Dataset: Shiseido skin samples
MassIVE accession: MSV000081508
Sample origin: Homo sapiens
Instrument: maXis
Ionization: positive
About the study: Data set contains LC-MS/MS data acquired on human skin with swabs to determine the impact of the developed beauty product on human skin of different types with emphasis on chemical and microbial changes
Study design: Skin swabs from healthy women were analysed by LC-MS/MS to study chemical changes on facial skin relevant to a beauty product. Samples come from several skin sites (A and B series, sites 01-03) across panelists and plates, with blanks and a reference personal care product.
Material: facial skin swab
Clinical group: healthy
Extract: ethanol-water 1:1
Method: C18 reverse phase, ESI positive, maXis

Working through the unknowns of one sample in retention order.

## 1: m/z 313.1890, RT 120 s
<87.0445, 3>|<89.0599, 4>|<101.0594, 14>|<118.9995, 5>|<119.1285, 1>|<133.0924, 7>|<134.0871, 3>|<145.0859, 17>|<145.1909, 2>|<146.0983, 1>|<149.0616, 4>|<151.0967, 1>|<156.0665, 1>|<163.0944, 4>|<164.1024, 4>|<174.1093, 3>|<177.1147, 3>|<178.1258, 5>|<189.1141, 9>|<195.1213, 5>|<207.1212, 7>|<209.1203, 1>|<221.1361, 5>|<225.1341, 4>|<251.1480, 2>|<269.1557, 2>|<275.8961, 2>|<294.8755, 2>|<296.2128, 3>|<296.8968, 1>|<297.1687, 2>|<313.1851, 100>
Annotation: Ion C13H29O8+, likely [M+H]+ of C13H28O8; structure open. A better scan would help confirm this. Confidence 0.83.
Peak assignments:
87.0445 C4H7O2+
89.0599 C4H9O2+
101.0594 C5H9O2+
118.9995 C3H3O5+ loss of C10H26O3
145.0859 C7H13O3+ loss of C6H16O5
149.0616 C9H9O2+ loss of C4H20O6
151.0967 C6H15O4+ loss of C7H14O4
195.1213 C8H19O5+ loss of C5H10O3
207.1212 C9H19O5+ loss of C4H10O3
221.1361 C10H21O5+ loss of C3H8O3
225.1341 C9H21O6+ loss of C4H8O2
251.1480 C11H23O6+ loss of C2H6O2
313.1851 precursor
Candidates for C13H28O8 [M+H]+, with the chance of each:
OCCOCCOCCOCC(O)COCCOCCO (in silico) 0.08
pentaerythritol ethoxylate (3/4 EO/OH), OCCOCC(COCCO)(COCCO)COCCO 0.05
other 0.87

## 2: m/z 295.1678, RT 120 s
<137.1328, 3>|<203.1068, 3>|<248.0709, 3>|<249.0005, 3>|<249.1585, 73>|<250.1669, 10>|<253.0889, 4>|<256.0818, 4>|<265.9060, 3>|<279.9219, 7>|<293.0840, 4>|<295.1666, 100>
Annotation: Ion C15H23N2O4+, likely [M+H]+ of C15H22N2O4; structure open. A better scan would help confirm this. Confidence 0.77.
Peak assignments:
137.1328 C10H17+ loss of C5H6N2O4
203.1068 C13H15O2+ loss of C2H8N2O2
249.1585 C14H21N2O2+ loss of CH2O2
295.1666 precursor
Candidates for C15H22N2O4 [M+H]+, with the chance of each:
H-Tyr-Leu-OH, CC(C)CC(NC(=O)C(N)Cc1ccc(O)cc1)C(=O)O 0.10
other 0.90

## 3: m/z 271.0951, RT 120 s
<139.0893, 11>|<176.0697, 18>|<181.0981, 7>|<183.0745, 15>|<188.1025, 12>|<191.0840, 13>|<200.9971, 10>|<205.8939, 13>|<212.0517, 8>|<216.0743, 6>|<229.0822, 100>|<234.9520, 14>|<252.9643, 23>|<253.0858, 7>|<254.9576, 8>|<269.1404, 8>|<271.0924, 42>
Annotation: Ion C11H15N2O6+, likely [M+H]+ of C11H14N2O6; structure open. Class: Carboxylic acids and derivatives. A better scan would help confirm this. Confidence 0.79.
Peak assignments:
176.0697 C10H10NO2+ loss of CH5NO4
181.0981 C9H13N2O2+ loss of C2H2O4
229.0822 C9H13N2O5+ loss of C2H2O
271.0924 precursor

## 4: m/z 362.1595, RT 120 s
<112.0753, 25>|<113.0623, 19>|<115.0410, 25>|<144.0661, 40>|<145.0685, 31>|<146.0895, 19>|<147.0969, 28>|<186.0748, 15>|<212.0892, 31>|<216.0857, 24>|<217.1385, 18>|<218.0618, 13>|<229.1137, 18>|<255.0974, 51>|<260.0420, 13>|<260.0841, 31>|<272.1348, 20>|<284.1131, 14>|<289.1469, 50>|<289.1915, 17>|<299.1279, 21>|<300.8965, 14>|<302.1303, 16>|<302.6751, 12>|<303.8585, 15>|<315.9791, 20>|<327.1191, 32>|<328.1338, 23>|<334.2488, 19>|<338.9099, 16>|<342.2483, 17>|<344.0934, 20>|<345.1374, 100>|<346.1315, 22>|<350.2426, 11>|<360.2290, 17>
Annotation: Ion formula probably C19H24NO6+.

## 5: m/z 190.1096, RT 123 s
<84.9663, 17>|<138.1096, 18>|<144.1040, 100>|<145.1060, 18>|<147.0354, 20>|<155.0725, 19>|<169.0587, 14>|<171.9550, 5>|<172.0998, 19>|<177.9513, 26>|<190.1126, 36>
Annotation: Composition C8H16NO4+; not identified further. A better scan would help confirm this.

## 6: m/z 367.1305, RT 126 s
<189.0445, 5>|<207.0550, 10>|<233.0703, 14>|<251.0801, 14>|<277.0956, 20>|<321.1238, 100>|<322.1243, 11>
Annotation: Neutral losses: CH2O2 to 321.1238. Tentative formulas, best first: C18H18F3N2O3+ (83% of fragment height). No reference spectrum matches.

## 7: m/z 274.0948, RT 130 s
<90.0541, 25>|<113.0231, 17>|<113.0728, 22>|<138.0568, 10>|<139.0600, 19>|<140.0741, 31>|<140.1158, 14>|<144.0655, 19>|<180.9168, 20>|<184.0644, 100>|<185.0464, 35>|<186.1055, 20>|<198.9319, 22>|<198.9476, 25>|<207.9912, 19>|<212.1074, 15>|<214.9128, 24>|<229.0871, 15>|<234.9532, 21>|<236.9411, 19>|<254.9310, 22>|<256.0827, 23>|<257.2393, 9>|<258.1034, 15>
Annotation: Neutral losses: H2O to 256.0827. Fragments with one fitting formula: 113.0728 C5H9N2O+, 90.0541 C3H8NO2+. Tentative formulas, best first: C10H17N3O4P+ (62% of fragment height). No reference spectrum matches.

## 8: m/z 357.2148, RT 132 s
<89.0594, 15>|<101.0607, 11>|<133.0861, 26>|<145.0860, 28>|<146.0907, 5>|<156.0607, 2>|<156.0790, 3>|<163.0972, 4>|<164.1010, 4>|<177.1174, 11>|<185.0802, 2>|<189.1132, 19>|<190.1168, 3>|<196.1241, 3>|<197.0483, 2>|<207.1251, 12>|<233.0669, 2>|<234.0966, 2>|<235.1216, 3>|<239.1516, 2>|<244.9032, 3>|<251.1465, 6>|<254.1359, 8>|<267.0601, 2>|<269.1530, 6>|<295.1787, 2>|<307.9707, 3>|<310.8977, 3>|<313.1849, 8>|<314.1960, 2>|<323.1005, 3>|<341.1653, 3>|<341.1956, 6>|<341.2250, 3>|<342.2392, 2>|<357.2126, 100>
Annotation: Ion C15H33O9+, likely [M+H]+ of C15H32O9; structure open. Confidence 0.71.
Peak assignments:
89.0594 C4H9O2+
101.0607 C5H9O2+
133.0861 C6H13O3+
145.0860 C7H13O3+
163.0972 C7H15O4+ loss of C8H18O5
185.0802 C9H13O4+ loss of C6H20O5
189.1132 C9H17O4+ loss of C6H16O5
207.1251 C9H19O5+ loss of C6H14O4
239.1516 C10H23O6+ loss of C5H10O3
251.1465 C11H23O6+ loss of C4H10O3
295.1787 C13H27O7+ loss of C2H6O2
313.1849 C13H29O8+ loss of C2H4O
357.2126 precursor
